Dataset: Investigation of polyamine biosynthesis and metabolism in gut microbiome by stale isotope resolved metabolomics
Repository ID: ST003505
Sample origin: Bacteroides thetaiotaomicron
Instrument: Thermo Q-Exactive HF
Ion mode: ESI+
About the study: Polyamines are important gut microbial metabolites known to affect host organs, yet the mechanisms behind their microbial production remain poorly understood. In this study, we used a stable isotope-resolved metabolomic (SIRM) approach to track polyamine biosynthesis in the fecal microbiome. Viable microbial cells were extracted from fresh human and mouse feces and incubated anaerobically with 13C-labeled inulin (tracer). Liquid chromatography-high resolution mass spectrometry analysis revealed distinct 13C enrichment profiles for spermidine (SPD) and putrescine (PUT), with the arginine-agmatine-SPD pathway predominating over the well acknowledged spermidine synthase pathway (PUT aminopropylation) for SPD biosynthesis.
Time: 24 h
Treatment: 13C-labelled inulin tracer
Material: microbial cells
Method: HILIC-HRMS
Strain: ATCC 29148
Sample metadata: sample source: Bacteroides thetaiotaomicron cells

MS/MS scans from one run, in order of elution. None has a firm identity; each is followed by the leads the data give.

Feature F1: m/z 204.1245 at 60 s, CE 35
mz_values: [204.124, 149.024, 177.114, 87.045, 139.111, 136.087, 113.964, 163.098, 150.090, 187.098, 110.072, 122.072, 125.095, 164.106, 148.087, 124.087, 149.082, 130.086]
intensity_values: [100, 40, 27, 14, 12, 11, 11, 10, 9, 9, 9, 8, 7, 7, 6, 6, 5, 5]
annotation: ["precursor", null, null, null, null, "C7H10N3+ (loss of C3H4N2)", null, "C8H11N4+ (loss of C2H3N)", "C7H10N4+•", "C10H11N4+ (loss of NH3)", "C5H8N3+ (loss of C5H6N2)", "C6H8N3+ (loss of C4H6N2)", null, "C8H12N4+•", "C8H10N3+ (loss of C2H4N2)", "C6H10N3+ (loss of C4H4N2)", "C7H9N4+ (loss of C3H5N)", null]
What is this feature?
Tentative composition C10H14N5+.

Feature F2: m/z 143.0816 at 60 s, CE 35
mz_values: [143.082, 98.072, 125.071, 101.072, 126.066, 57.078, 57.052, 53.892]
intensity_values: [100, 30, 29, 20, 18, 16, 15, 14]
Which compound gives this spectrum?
Tentative composition C6H11N2O2+.

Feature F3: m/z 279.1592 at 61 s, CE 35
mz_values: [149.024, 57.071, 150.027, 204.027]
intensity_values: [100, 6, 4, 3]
annotation: ["C8H5O3+", "C4H9+", null, null]
Which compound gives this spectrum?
Ion C16H23O4+, likely [M+H]+ of C16H22O4; structure open.
Ranked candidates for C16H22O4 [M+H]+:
- Dibutyl phthalate, CCCCOC(=O)c1ccccc1C(=O)OCCCC: 0.30
- Diisobutyl phthalate, CC(C)COC(=O)c1ccccc1C(=O)OCC(C)C: 0.08
- not listed: 0.62

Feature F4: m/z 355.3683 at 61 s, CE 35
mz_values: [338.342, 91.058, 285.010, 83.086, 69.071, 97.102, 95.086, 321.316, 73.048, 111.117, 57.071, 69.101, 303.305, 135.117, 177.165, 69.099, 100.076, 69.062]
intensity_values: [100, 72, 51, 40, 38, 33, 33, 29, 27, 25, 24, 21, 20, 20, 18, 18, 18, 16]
annotation: ["C22H44NO+ (loss of NH3)", null, null, "C6H11+", "C5H9+", "C7H13+", "C7H11+", null, null, "C8H15+", "C4H9+", null, null, "C10H15+", "C13H21+", null, "C5H10NO+", null]
Which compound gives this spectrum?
Ion C22H47N2O+, likely [M+NH4]+ of C22H43NO; structure open.

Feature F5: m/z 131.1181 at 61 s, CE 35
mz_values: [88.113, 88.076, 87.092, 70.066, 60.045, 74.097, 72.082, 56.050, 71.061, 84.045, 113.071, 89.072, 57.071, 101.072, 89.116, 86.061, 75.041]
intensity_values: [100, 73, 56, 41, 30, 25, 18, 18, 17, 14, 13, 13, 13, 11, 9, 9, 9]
annotation: ["C5H14N+ (loss of HNCO)", "C4H10NO+ (loss of C2H5N)", "C4H11N2+ (loss of C2H4O)", "C4H8N+ (loss of C2H7NO)", "C2H6NO+ (loss of C4H9N)", "C4H12N+ (loss of C2H3NO)", "C4H10N+ (loss of C2H5NO)", "C3H6N+ (loss of C3H9NO)", "C3H7N2+ (loss of C3H8O)", null, null, "C3H9N2O+ (loss of C3H6)", "C4H9+ (loss of C2H6N2O)", "C4H9N2O+ (loss of C2H6)", null, "C4H8NO+ (loss of C2H7N)", null]
What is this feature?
Ion C6H15N2O+, likely [M+H]+ of C6H14N2O; structure open. The spectrum may be mixed.

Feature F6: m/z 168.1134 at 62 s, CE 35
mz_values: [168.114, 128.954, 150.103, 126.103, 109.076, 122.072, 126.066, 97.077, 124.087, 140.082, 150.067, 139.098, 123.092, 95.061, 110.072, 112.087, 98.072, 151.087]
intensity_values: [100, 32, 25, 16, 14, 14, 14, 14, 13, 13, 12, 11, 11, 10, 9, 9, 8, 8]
annotation: ["precursor", null, "C8H12N3+ (loss of H2O)", "C6H12N3+ (loss of C2H2O)", "C6H9N2+ (loss of C2H5NO)", "C6H8N3+ (loss of C2H6O)", "C5H8N3O+ (loss of C3H6)", "C5H9N2+ (loss of C3H5NO)", "C6H10N3+ (loss of C2H4O)", "C6H10N3O+ (loss of C2H4)", null, null, "C7H11N2+ (loss of CH3NO)", "C5H7N2+ (loss of C3H7NO)", "C5H8N3+ (loss of C3H6O)", "C5H10N3+ (loss of C3H4O)", "C4H8N3+ (loss of C4H6O)", "C8H11N2O+ (loss of NH3)"]
What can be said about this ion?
Ion C8H14N3O+, likely [M+H]+ of C8H13N3O; structure open. The spectrum may be mixed.
Ranked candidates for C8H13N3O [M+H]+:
- CC(=O)N(C)CCc1c[nH]cn1 (in silico): 0.15
- not listed: 0.85

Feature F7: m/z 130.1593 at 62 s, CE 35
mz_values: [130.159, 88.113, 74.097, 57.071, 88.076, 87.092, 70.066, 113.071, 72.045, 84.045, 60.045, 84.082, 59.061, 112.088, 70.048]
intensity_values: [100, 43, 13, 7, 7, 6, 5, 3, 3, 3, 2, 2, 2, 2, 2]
annotation: ["precursor", "C5H14N+ (loss of C3H6)", "C4H12N+ (loss of C4H8)", "C4H9+ (loss of C4H11N)", null, null, null, null, null, null, null, null, null, null, null]
What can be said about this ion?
Tentative composition C8H20N+. This spectrum alone may not be enough to confirm it.

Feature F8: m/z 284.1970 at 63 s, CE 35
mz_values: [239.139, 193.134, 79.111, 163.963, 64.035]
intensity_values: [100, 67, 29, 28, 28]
annotation: ["C12H19N2O3+ (loss of C2H7N)", "C11H17N2O+ (loss of C3H9NO2)", null, null, null]
Identity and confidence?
Tentative composition C14H26N3O3+.

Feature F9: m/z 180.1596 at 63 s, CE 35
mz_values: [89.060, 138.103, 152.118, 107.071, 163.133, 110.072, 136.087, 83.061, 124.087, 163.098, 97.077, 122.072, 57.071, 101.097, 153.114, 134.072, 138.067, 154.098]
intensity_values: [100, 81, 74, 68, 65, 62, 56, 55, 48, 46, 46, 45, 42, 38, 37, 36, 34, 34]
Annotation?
Tentative composition C8H22NO3+.

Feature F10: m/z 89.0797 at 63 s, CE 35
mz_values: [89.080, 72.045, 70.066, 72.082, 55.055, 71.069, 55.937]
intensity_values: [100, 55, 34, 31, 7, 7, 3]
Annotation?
Formula: undetermined. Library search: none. The spectrum may be mixed.

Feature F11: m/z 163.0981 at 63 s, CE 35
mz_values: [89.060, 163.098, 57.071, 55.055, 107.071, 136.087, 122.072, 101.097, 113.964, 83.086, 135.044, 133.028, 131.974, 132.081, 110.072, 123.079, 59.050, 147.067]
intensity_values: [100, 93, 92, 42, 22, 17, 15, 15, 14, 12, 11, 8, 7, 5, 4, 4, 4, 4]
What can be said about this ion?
Tentative composition C8H11N4+. This spectrum alone may not be enough to confirm it. The spectrum may be mixed.

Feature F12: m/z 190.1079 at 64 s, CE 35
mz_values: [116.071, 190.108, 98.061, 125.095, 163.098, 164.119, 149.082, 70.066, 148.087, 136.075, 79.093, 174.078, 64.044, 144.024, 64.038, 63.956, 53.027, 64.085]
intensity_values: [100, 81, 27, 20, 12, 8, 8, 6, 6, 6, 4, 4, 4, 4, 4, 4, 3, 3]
annotation: ["C5H10NO2+ (loss of C3H6O2)", "precursor", "C5H8NO+ (loss of C3H8O3)", null, "C7H15O4+ (loss of HCN)", null, null, "C4H8N+", null, null, null, null, null, null, null, null, null, null]
What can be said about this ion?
Ion formula C8H16NO4+; adduct and structure open. This scan alone may not settle the call.

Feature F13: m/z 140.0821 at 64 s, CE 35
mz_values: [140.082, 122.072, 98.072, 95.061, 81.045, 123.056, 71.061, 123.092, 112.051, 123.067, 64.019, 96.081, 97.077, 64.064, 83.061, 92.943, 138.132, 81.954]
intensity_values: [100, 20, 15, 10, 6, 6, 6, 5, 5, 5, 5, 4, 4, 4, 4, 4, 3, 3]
annotation: ["precursor", "C6H8N3+ (loss of H2O)", "C4H8N3+ (loss of C2H2O)", "C5H7N2+ (loss of CH3NO)", "C4H5N2+ (loss of C2H5NO)", "C6H7N2O+ (loss of NH3)", "C3H7N2+ (loss of C3H3NO)", null, "C4H6N3O+ (loss of C2H4)", null, "C4H2N+ (loss of C2H8N2O)", null, "C5H9N2+ (loss of HNCO)", null, "C4H7N2+ (loss of C2H3NO)", null, null, null]
Which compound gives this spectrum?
Ion C6H10N3O+, likely [M+H]+ of C6H9N3O; structure open.
Ranked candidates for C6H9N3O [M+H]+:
- 4-Amino-5-hydroxymethyl-2-methylpyrimidine, Cc1ncc(CO)c(=N)[nH]1: 0.32
- histidinal, NC(C=O)Cc1c[nH]cn1: 0.05
- not listed: 0.63

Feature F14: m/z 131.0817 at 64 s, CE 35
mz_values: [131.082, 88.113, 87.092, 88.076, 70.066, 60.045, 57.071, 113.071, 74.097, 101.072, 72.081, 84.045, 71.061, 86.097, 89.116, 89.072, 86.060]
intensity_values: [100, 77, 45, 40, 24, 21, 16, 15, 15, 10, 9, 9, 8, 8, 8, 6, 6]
annotation: ["precursor", null, "C4H11N2+ (loss of CO2)", "C4H10NO+ (loss of HNCO)", "C4H8N+ (loss of CH3NO2)", "C2H6NO+ (loss of C3H5NO)", "C4H9+ (loss of CH2N2O2)", "C5H9N2O+ (loss of H2O)", null, "C4H9N2O+ (loss of CH2O)", "C4H10N+ (loss of CHNO2)", "C4H6NO+ (loss of CH5NO)", "C3H7N2+ (loss of C2H4O2)", null, null, "C3H9N2O+ (loss of C2H2O)", "C4H8NO+ (loss of CH3NO)"]
Best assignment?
Ion C5H11N2O2+, likely [M+H]+ of C5H10N2O2; structure open. The spectrum may be mixed.
Ranked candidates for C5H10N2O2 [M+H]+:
- 4-(hydroxymethyl)-5-methylimidazolidin-2-one, CC1NC(=O)NC1CO: 0.16
- 4-hydroxy-1-methyl-1,3-diazinan-2-one, CN1CCC(O)NC1=O: 0.11
- not listed: 0.73

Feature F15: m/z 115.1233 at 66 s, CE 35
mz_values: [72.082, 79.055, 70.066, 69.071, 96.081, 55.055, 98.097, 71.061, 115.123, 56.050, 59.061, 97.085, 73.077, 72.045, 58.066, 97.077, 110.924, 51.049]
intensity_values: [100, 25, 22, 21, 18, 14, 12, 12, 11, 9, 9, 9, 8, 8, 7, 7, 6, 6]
annotation: ["C4H10N+ (loss of C2H5N)", null, "C4H8N+ (loss of C2H7N)", "C5H9+ (loss of CH6N2)", null, "C4H7+ (loss of C2H8N2)", "C6H12N+ (loss of NH3)", "C3H7N2+ (loss of C3H8)", "precursor", "C3H6N+ (loss of C3H9N)", "C2H7N2+ (loss of C4H8)", null, "C3H9N2+ (loss of C3H6)", null, "C3H8N+ (loss of C3H7N)", null, null, null]
What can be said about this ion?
Ion C6H15N2+, likely [M+H]+ of C6H14N2; structure open.

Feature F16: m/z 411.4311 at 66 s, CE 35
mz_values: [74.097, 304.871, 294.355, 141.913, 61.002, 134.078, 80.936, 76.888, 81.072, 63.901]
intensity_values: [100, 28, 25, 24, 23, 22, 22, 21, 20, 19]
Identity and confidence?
Low-mass fragments fit 74.097 C4H12N+. Candidate ion formulas, none certain: C26H55N2O+, score 0.15. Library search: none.

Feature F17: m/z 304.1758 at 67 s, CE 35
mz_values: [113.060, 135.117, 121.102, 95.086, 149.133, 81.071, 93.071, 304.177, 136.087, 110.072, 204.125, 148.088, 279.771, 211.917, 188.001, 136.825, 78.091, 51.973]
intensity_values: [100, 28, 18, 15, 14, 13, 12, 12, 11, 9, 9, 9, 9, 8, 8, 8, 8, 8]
annotation: ["C6H9O2+", "C10H15+", "C9H13+", "C7H11+", "C11H17+", "C6H9+", "C7H9+", "precursor", null, null, null, null, null, null, null, null, null, null]
What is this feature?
Tentatively C=C(C)C(=O)OCCOCCOCCOC(=O)C(=C)C (C14H22O6, [M+NH4]+). This scan alone may not settle the call.
Ranked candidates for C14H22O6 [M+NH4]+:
- C=C(C)C(=O)OCCOCCOCCOC(=O)C(=C)C: 0.62
- not listed: 0.38

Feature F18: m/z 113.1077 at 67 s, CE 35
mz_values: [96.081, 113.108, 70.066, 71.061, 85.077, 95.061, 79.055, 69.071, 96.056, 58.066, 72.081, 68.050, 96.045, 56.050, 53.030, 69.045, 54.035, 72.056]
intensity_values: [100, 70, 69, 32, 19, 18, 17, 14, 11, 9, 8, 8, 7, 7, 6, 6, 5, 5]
annotation: ["C6H10N+ (loss of NH3)", "precursor", "C4H8N+ (loss of C2H5N)", "C3H7N2+ (loss of C3H6)", "C4H9N2+ (loss of C2H4)", null, null, "C5H9+ (loss of CH4N2)", null, "C3H8N+ (loss of C3H5N)", "C4H10N+ (loss of C2H3N)", "C4H6N+ (loss of C2H7N)", null, "C3H6N+ (loss of C3H7N)", null, "C3H5N2+ (loss of C3H8)", "C3H4N+ (loss of C3H9N)", null]
What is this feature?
Ion C6H13N2+, likely [M+H]+ of C6H12N2; structure open.

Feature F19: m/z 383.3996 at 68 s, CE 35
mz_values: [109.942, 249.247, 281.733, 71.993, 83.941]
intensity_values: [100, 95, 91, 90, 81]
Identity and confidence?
Tentative composition C24H51N2O+. This ion alone may not settle the call. Much of the strong signal is not assigned to this ion.

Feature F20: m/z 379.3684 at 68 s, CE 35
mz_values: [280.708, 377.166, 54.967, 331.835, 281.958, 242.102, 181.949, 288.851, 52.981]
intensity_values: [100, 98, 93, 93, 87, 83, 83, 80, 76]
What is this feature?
Ion formula C24H47N2O+; adduct and structure open. This ion alone may not settle the call. Much of the strong signal is not assigned to this ion.

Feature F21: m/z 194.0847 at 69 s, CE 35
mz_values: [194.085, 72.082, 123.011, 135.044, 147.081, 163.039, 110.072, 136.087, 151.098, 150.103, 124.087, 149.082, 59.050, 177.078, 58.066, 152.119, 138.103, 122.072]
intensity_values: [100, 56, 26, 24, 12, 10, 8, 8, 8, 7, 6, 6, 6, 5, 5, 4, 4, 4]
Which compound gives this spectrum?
Low-mass fragments fit 72.082 C4H10N+, 59.050 C3H7O+. Formula: undetermined. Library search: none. The spectrum may be mixed.

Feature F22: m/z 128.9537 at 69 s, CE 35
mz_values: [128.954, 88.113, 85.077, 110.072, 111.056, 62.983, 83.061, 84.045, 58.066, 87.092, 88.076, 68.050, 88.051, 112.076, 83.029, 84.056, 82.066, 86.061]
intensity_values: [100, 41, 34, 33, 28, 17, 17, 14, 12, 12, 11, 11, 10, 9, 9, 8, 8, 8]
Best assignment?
Formula: undetermined. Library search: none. The spectrum may be mixed.

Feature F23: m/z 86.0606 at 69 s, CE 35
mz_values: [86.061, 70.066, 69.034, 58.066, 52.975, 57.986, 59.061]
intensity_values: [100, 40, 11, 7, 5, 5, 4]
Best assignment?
Ion C4H8NO+, likely [M+H]+ of C4H7NO; structure open.

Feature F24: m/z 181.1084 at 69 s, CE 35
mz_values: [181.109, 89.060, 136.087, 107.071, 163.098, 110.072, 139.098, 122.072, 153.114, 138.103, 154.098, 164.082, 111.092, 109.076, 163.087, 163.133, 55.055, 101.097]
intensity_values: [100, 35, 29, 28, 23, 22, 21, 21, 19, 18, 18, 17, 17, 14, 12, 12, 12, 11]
annotation: ["precursor", null, "C7H10N3+ (loss of CH3NO)", null, "C8H11N4+ (loss of H2O)", "C5H8N3+ (loss of C3H5NO)", "C6H11N4+ (loss of C2H2O)", "C6H8N3+ (loss of C2H5NO)", "C7H13N4+ (loss of CO)", "C7H12N3+ (loss of HNCO)", "C7H12N3O+ (loss of HCN)", "C8H10N3O+ (loss of NH3)", "C6H11N2+ (loss of C2H2N2O)", "C6H9N2+ (loss of C2H4N2O)", null, null, "C4H7+", null]
What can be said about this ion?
Tentative composition C8H13N4O+. This scan alone may not settle the call.

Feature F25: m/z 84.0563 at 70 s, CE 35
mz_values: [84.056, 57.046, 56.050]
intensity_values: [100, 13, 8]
annotation: ["precursor", "C2H5N2+ (loss of HCN)", null]
What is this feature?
Ion C3H6N3+, likely [M+H]+ of C3H5N3; structure open.
